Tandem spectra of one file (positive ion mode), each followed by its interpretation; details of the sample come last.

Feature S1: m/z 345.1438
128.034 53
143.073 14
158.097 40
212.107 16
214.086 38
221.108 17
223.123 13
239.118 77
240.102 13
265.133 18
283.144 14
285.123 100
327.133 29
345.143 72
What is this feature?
Mass differences fit H2O to 327.133, C2H4O2 to 285.123. Formula candidates: C18H21N2O5+ (score 0.82, explains 97%). If right, neutral C18H20N2O5, [M+H]+. Under C18H21N2O5+: main product ions: 327.133 C18H19N2O4+, 285.123 C16H17N2O3+, 283.144 C17H19N2O2+, 265.133 C17H17N2O+, 240.102 C15H14NO2+, 239.118 C15H15N2O+, 223.123 C15H15N2+, 221.108 C15H13N2+, 214.086 C13H12NO2+, 212.107 C14H14NO+, 158.097 C11H12N+, 128.034 C5H6NO3+. RT = 2.6 min

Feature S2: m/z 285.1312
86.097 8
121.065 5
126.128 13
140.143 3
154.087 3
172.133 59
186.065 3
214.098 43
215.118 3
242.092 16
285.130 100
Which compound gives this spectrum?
Small ions: 154.087 C8H12NO2+, 126.128 C8H16N+, 121.065 C8H9O+, 86.097 C5H12N+. RT = 2.7 min

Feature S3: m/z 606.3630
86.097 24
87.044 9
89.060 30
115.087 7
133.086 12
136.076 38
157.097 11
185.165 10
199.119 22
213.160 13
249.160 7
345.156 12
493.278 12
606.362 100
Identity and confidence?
Small ions: 157.097 C7H13N2O2+, 136.076 C8H10NO+, 133.086 C6H13O3+, 115.087 C5H11N2O+, 89.060 C4H9O2+, 87.044 C4H7O2+, 86.097 C5H12N+. Possible markers: 136.076 (tyrosine immonium), 133.086 (polyethylene glycol unit), 89.060 (polyethylene glycol unit). RT = 2.8 min

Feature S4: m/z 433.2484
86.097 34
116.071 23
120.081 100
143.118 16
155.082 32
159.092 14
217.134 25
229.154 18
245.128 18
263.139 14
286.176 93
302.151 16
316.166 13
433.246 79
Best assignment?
Small ions: 159.092 C10H11N2+, 155.082 C7H11N2O2+, 143.118 C7H15N2O+, 120.081 C8H10N+, 116.071 C5H10NO2+, 86.097 C5H12N+. Possible markers: 120.081 (phenylalanine immonium), 86.097 (leucine or isoleucine immonium). RT = 2.7 min

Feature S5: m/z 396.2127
86.097 7 C5H12N+
110.071 5 C5H8N3+
116.071 20 C5H10NO2+
156.102 17 C8H14NO2+
211.144 9 C11H19N2O2+
213.123 100 C10H17N2O3+
257.081 6
281.149 25 C14H21N2O4+
283.126 6
322.187 14
337.122 9
361.092 38
What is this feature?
Likely formula C19H29N3O6 ([M+H]+, ion C19H30N3O6+). RT = 2.7 min

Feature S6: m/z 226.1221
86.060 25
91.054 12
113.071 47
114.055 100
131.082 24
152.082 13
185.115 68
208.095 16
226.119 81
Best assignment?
Small ions: 91.054 C7H7+, 86.060 C4H8NO+. RT = 2.5 min

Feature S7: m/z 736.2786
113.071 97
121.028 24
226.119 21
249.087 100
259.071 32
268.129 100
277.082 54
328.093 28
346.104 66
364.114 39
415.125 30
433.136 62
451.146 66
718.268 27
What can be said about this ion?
Mass differences fit H2O to 718.268. Small ions: 113.071 C5H9N2O+. RT = 2.7 min

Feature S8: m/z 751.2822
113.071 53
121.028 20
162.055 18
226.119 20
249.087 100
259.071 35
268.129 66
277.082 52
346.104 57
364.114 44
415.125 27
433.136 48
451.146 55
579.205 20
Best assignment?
Small ions: 113.071 C5H9N2O+. RT = 2.7 min

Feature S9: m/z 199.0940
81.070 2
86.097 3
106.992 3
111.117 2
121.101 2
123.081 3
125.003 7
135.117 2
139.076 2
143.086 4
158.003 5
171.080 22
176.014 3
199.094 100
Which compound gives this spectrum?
Unassigned. RT = 2.7 min

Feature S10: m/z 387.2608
86.097 100 C5H12N+
115.087 11 C5H11N2O+
143.082 14 C6H11N2O2+
157.134 8 C8H17N2O+
185.129 5 C9H17N2O2+
211.144 7 C11H19N2O2+
245.186 25 C12H25N2O3+
256.165 13 C12H22N3O3+
Annotation?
Likely formula C18H34N4O5 ([M+H]+, ion C18H35N4O5+). RT = 2.4 min

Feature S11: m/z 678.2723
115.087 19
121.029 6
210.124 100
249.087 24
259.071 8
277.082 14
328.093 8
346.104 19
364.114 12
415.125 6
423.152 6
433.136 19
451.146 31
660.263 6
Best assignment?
Small ions: 115.087 C5H11N2O+. Formula candidates: C28H44N3O16+ (score 0.13, explains 100%). RT = 2.5 min

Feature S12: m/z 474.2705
87.044 7 C4H7O2+
99.055 6 C4H7N2O+
146.060 5 C9H8NO+
159.092 9 C10H11N2+
171.149 80 C9H19N2O+
187.087 5 C11H11N2O+
188.071 74 C11H10NO2+
199.144 74 C10H19N2O2+
205.097 82 C11H13N2O2+
230.129 6 C13H16N3O+
258.124 5 C14H16N3O2+
270.181 24 C13H24N3O3+
276.134 100 C14H18N3O3+
474.276 5 C24H36N5O5+ precursor
What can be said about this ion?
Likely formula C24H35N5O5 ([M+H]+, ion C24H36N5O5+). RT = 2.5 min.
Structure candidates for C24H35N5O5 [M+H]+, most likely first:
  CC(NC(=O)C(NC(=O)C(N)C(C)C)C(C)C)C(=O)NC(Cc1c[nH]c2ccccc12)C(=O)O (in silico) (0.10)
  CC(N)C(=O)NC(C(=O)NC(C(=O)NC(Cc1c[nH]c2ccccc12)C(=O)O)C(C)C)C(C)C (in silico) (0.03)
  none of these (0.87)

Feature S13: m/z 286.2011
86.097 8 C5H12N+
88.039 100 C3H6NO2+
120.081 9 C8H10N+
130.086 10 C6H12NO2+
144.102 56 C7H14NO2+
245.129 28
286.203 10 C15H28NO4+ precursor
Annotation?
Best ion formula, uncertain: C15H28NO4+. RT = 2.3 min

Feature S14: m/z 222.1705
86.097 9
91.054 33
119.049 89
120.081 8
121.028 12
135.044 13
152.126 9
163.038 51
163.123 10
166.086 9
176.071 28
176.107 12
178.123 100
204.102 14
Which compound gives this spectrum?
Small ions: 163.123 C10H15N2+, 86.097 C5H12N+. RT = 2.7 min

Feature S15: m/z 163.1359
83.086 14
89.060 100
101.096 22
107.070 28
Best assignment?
No annotation. RT = 2.5 min

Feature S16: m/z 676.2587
114.055 26 C5H8NO2+
121.028 19 C7H5O2+
162.055 18 C9H8NO2+
226.119 100 C10H16N3O3+
249.087 88 C12H13N2O4+
259.071 32 C13H11N2O4+
277.082 47 C13H13N2O5+
313.150 24
346.104 51
364.115 42
423.151 17
433.136 39
451.146 43 C19H23N4O9+
676.257 54 C29H38N7O12+ precursor
Identity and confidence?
Best ion formula, uncertain: C29H38N7O12+. This ion alone may not settle the call. RT = 2.5 min

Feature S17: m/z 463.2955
86.096 26 C5H12N+
120.081 93 C8H10N+
166.087 19 C9H12NO2+
171.149 64 C9H19N2O+
199.144 79 C10H19N2O2+
203.139 13 C9H19N2O3+
217.155 46 C10H21N2O3+
219.150 100 C13H19N2O+
229.154 22
247.144 77 C14H19N2O2+
261.160 12 C15H21N2O2+
265.155 47 C14H21N2O3+
350.206 15
463.293 25 C29H39N2O3+ precursor
What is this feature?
Best ion formula, uncertain: C29H39N2O3+. RT = 2.7 min

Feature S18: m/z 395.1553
147.092 54 C9H11N2+
159.092 29 C10H11N2+
173.107 33 C11H13N2+
175.087 47 C10H11N2O+
189.102 16 C11H13N2O+
217.097 23 C12H13N2O2+
219.077 30 C11H11N2O3+
235.108 26 C12H15N2O3+
252.134 25 C12H18N3O3+
282.142 29
291.134 66 C15H19N2O4+
335.124 100 C16H19N2O6+ (loss of CH4N2O)
352.151 45 C16H22N3O6+ (loss of HNCO)
378.130 92 C17H20N3O7+ (loss of NH3)
Which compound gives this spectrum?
Likely formula C17H22N4O7 ([M+H]+, ion C17H23N4O7+). RT = 2.4 min.
Structure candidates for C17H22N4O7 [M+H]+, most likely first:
  Cc1cc2nc(C(=O)NC(N)=O)c(=O)n(CC(O)C(O)C(O)CO)c2cc1C (in silico) (0.11)
  none of these (0.89)

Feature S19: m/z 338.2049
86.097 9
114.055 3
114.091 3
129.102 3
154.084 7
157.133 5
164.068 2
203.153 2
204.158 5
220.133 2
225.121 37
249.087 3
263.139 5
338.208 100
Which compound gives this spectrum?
Small ions: 157.133 C8H17N2O+, 114.091 C6H12NO+, 114.055 C5H8NO2+, 86.097 C5H12N+. Possible markers: 86.097 (leucine or isoleucine immonium). Formula candidates: C15H29N3NaO4+ (score 0.11, explains 83%). RT = 2.3 min

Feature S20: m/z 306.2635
81.070 31 C6H9+
86.060 33 C4H8NO+
86.097 16 C5H12N+
91.054 8 C7H7+
109.101 11 C8H13+
120.048 39
123.117 23 C9H15+
133.101 23 C10H13+
151.112 25 C10H15O+
215.126 8
225.185 100 C14H25O2+ (loss of C2H11NO2)
243.195 14
270.152 30
288.162 12
What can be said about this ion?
Best ion formula, uncertain: C16H36NO4+. The call may need more than this one scan. RT = 2.8 min.
Structure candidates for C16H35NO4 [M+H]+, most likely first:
  2-hydroxy-N,N-bis(2-hydroxyethyl)dodecan-1-amine oxide, CCCCCCCCCCC(O)C[N+]([O-])(CCO)CCO (0.10)
  [O-][N+](CCO)(CCO)CCCCCCCCCCCCO (in silico) (0.08)
  none of these (0.82)

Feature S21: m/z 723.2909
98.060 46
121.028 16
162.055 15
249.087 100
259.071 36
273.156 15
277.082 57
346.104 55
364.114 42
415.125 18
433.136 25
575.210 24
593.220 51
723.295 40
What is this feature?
Small ions: 98.060 C5H8NO+. RT = 2.5 min

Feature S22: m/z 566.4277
96.081 6 C6H10N+
113.107 4 C6H13N2+
114.091 30 C6H12NO+
209.165 28 C12H21N2O+
226.192 9 C12H24N3O+
227.176 4 C12H23N2O2+
228.159 12 C12H22NO3+
322.249 23 C18H32N3O2+
339.277 5 C18H35N4O2+
341.242 5 C16H31N5O3+•
435.334 19 C24H43N4O3+
453.342 6 C24H45N4O4+
548.417 42 C30H54N5O4+ (loss of H2O)
566.428 100 C30H56N5O5+ precursor
What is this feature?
Tentatively O=C1CCCCCNC(=O)CCCCCNC(=O)CCCCCNC(=O)CCCCCNC(=O)CCCCCN1 (C30H55N5O5, [M+H]+). RT = 2.6 min.
Structure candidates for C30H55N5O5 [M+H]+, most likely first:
  O=C1CCCCCNC(=O)CCCCCNC(=O)CCCCCNC(=O)CCCCCNC(=O)CCCCCN1 (0.58)
  none of these (0.42)

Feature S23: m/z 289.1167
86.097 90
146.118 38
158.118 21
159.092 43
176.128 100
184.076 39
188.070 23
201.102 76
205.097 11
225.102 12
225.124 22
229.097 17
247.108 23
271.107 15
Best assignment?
Mass differences fit H2O to 271.107. Small ions: 159.092 C10H11N2+, 158.118 C8H16NO2+, 146.118 C7H16NO2+, 86.097 C5H12N+. Possible markers: 159.092 (tryptophan immonium). RT = 2.7 min

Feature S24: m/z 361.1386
86.097 29 C5H12N+
88.039 46 C3H6NO2+
143.073 24 C10H9N+•
158.045 42 C6H8NO4+
158.097 88 C11H12N+
168.081 23 C12H10N+
210.091 100 C14H12NO+
212.070 30 C13H10NO2+
228.102 30 C14H14NO2+
238.087 50 C15H12NO2+
256.097 64 C15H14NO3+
284.091 70 C16H14NO4+ (loss of C2H7NO2)
297.123 23 C17H17N2O3+ (loss of CH2O2 + H2O)
343.129 35 C18H19N2O5+ (loss of H2O)
Which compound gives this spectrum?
Likely formula C18H20N2O6 ([M+H]+, ion C18H21N2O6+). A better scan would help confirm this. RT = 2.7 min

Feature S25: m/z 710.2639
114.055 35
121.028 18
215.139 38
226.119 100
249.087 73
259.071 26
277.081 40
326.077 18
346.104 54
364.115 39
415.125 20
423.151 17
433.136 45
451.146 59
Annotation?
Small ions: 114.055 C5H8NO2+. RT = 2.4 min

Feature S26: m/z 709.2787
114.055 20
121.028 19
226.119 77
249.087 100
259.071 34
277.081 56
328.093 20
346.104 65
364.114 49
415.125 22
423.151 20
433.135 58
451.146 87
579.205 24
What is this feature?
Small ions: 114.055 C5H8NO2+. Formula candidates: C28H45N4O17+ (score 0.12, explains 100%). RT = 2.5 min

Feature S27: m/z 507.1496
86.096 22
120.081 33 C8H10N+
136.076 9 C8H10NO+
190.123 5
201.124 6
229.118 8
231.171 5
249.123 7
261.160 8
265.070 100 C12H10N4NaO2+
277.118 7
279.171 10
Identity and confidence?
Likely lumichrome, Cc1cc2nc3[nH]c(=O)[nH]c(=O)c3nc2cc1C (C12H10N4O2, [2M+Na]+). Class: Pteridines and derivatives. This ion alone may not settle the call. RT = 2.8 min

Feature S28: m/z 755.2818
86.060 43 C4H8NO+
113.071 54 C5H9N2O+
114.055 38 C5H8NO2+
131.082 66 C5H11N2O2+
246.108 42 C9H16N3O5+
247.071 95 C12H11N2O4+
249.087 59 C12H13N2O4+
257.056 100 C13H9N2O4+
275.066 47 C13H11N2O5+
277.082 36 C13H13N2O5+
326.077 54 C16H12N3O5+
344.088 85
413.108 37 C18H21O11+
609.217 55
What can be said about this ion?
Likely formula C30H42N8O15 ([M+H]+, ion C30H43N8O15+). RT = 2.4 min

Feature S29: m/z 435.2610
86.097 6 C5H12N+
120.081 100 C8H10N+
132.102 7 C6H14NO2+
143.118 6 C7H15N2O+
189.124 13 C8H17N2O3+
219.150 85 C13H19N2O+
247.144 34 C14H19N2O2+
304.165 5 C16H22N3O3+
435.258 10 C22H35N4O5+ precursor
Which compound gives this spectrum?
Likely formula C22H34N4O5 ([M+H]+, ion C22H35N4O5+). A better scan would help confirm this. RT = 2.6 min

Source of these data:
Source: Amycolatopsis
Mass spectrometer: Q-Exactive
Preparation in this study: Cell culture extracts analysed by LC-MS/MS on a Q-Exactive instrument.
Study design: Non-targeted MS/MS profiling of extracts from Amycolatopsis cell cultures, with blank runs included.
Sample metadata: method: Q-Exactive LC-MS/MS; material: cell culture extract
Title: Amycolatopsis Extracts
Repository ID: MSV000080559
